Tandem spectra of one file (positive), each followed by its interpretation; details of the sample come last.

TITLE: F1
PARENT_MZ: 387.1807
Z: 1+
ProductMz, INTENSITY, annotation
69.0344, 4, C4H5O+
83.0499, 3, 
93.0705, 4, C7H9+
105.0705, 100, C8H9+
119.0496, 3, 
121.0653, 14, C8H9O+
175.0160, 15, 
200.1460, 2, 
231.0789, 3, 
275.0685, 4, 
331.1313, 8, 
Annotation: C22H27O6+; most likely C22H26O6 as [M+H]+. No structure assigned. Estimated probability 0.76. Observed at 2.4 min. Collision energy 35.
Candidates for C22H26O6 [M+H]+, with the chance of each: 0.51 Cc1ccc(C2OC3COC(c4ccc(C)cc4)OC3C(C(O)CO)O2)cc1; 0.05 Cc1ccc(C2OCC(C(O)C(O)C3COC(c4ccc(C)cc4)O3)O2)cc1; 0.44 other

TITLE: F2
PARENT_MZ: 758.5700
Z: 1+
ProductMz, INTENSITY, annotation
61.4048, 2, 
64.5650, 2, 
65.2100, 2, 
75.6693, 2, 
78.7769, 3, 
79.7053, 2, 
86.0974, 8, C5H12N+
91.2863, 10, 
91.2911, 2, 
131.5148, 3, 
180.5446, 3, 
181.7232, 2, 
184.0737, 100, C5H15NO4P+
396.4915, 3, 
535.9387, 3, 
Annotation: Likely the lipid PC 34:2 (C42H80NO8P, [M+H]+). Estimated probability 0.89. Observed at 3.4 min. Collision energy 35.

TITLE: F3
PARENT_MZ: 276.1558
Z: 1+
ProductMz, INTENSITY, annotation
57.0709, 4, 
84.0451, 7, C4H6NO+
84.0815, 45, C5H10N+
109.0287, 3, 
130.0502, 9, C5H8NO3+
130.0866, 50, C6H12NO2+
130.8353, 3, 
147.1131, 22, C6H15N2O2+
161.0966, 11, 
167.1180, 15, C9H15N2O+
172.8036, 2, 
172.9523, 4, 
177.1283, 7, 
188.0567, 3, 
190.9636, 4, 
206.0874, 2, 
213.1244, 11, C10H17N2O3+
233.1908, 16, 
234.1859, 100, 
259.1298, 12, C11H19N2O5+
Annotation: Tentative composition C11H22N3O5+. This spectrum alone may not be enough to confirm it. Estimated probability 0.82. Observed at 9.1 min. Collision energy 35.

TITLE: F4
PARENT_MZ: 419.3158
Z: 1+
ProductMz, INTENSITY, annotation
57.0707, 14, C4H9+
60.9503, 3, 
71.0864, 54, C5H11+
85.1020, 37, C6H13+
109.0280, 4, C6H5O2+
149.0238, 100, C8H5O3+
176.9622, 6, 
199.7868, 4, 
256.9280, 6, 
320.8674, 5, 
Annotation: C26H43O4+; most likely C26H42O4 as [M+H]+. No structure assigned. Estimated probability 0.97. Observed at 9.4 min. Collision energy 35.
Candidates for C26H42O4 [M+H]+, with the chance of each: 0.30 Diisononyl phthalate, CC(C)CCCCCCOC(=O)c1ccccc1C(=O)OCCCCCCC(C)C; 0.05 Bis(3,5,5-trimethylhexyl) phthalate, CC(CCOC(=O)c1ccccc1C(=O)OCCC(C)CC(C)(C)C)CC(C)(C)C; 0.03 bis(2,4-dimethylheptyl) benzene-1,2-dicarboxylate, CCCC(C)CC(C)COC(=O)c1ccccc1C(=O)OCC(C)CC(C)CCC; 0.62 other

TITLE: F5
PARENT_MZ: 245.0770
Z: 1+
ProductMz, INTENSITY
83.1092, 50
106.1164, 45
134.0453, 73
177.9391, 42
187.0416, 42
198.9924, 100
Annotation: Tentative composition C9H13N2O6+. This scan alone may not settle the call. Much of the strong signal is not assigned to this ion. Observed at 10.6 min. Collision energy 35.

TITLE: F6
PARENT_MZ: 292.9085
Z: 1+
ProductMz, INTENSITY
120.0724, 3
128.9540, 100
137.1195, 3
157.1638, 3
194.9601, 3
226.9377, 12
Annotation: Likely inorganic or metal-containing ion. Estimated probability 0.65. Observed at 15.7 min. Collision energy 35.

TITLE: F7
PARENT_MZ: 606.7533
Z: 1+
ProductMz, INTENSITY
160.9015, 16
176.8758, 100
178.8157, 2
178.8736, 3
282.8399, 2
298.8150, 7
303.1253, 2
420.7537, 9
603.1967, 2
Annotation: Likely inorganic or metal-containing ion. Estimated probability 0.80. Observed at 16.4 min. Collision energy 35.

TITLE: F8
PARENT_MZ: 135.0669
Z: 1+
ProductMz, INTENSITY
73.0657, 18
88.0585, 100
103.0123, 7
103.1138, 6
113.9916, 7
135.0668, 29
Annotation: Tentative composition C6H7N4+. Much of the strong signal is not assigned to this ion. Observed at 20.1 min. Collision energy 35.

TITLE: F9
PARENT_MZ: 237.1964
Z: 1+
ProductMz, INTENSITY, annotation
125.0714, 100, C6H9N2O+
181.1340, 3, 
Annotation: Tentative composition C14H25N2O+. Estimated probability 0.62. Observed at 23.0 min. Collision energy 35.

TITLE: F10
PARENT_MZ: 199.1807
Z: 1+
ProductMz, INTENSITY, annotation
69.0709, 8, C5H9+
74.0972, 100, C4H12N+
100.0764, 37, C5H10NO+
102.9305, 6, 
148.9815, 8, 
199.1814, 46, precursor
Annotation: C11H23N2O+; most likely C11H22N2O as [M+H]+. No structure assigned. Estimated probability 0.89. Observed at 27.2 min. Collision energy 35.
Candidates for C11H22N2O [M+H]+, with the chance of each: 0.11 3-cyclohexyl-1,1-diethylurea, CCN(CC)C(=O)NC1CCCCC1; 0.89 other

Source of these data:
Species: Mus musculus
Mass spectrometer: Thermo Q Exactive Orbitrap
Preparation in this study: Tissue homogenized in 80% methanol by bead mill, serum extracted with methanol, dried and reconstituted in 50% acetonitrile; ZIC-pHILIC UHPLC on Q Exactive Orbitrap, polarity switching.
Treatment: 13C-glucose infusion of dam for 3 hours
Time: embryonic day 12
Health: diabetic pregnancy (hyperglycemic)
Genotype: Akita diabetic dam
Material: fetal heart
Title: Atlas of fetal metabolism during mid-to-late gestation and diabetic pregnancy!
